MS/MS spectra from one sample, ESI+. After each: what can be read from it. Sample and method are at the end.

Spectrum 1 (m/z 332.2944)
ms2 = [(94.065, 100, "C6H8N+"), (95.069, 6), (98.984, 7), (119.060, 14), (137.071, 4), (195.091, 5), (212.118, 36), (213.121, 6), (238.097, 6), (332.294, 97, "C22H38NO+ (precursor)")]
Tentatively N-phenylhexadecanamide, CCCCCCCCCCCCCCCC(=O)Nc1ccccc1 or a related isomer (C22H37NO, [M+H]+). Retention time: 3400 s.
Structure candidates for C22H37NO [M+H]+, most likely first: N-phenylhexadecanamide, CCCCCCCCCCCCCCCC(=O)Nc1ccccc1: 0.52 | other: 0.48

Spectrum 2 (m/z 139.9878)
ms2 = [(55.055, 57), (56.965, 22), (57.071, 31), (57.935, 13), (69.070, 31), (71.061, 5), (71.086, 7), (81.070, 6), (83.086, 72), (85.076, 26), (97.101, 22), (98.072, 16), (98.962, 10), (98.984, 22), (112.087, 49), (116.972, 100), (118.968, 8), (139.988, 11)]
Likely inorganic or metal-containing ion. A better scan would help confirm this. Retention time: 3401 s.

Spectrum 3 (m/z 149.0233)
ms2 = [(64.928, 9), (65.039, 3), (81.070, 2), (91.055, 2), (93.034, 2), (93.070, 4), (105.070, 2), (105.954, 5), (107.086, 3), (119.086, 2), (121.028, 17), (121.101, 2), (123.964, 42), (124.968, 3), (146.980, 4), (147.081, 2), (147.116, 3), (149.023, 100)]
Best ion formula, uncertain: C8H5O3+. Retention time: 3401 s.

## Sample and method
Organism: Nelumbo nucifera
Acquired on: Q Exactive
Study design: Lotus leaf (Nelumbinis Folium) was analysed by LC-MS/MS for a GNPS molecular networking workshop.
Sample metadata: material: leaf; method: Q Exactive
Title: Workshop molecular network
Tags: Lotus leaf (Nelumbinis Folium), GNPS
Repository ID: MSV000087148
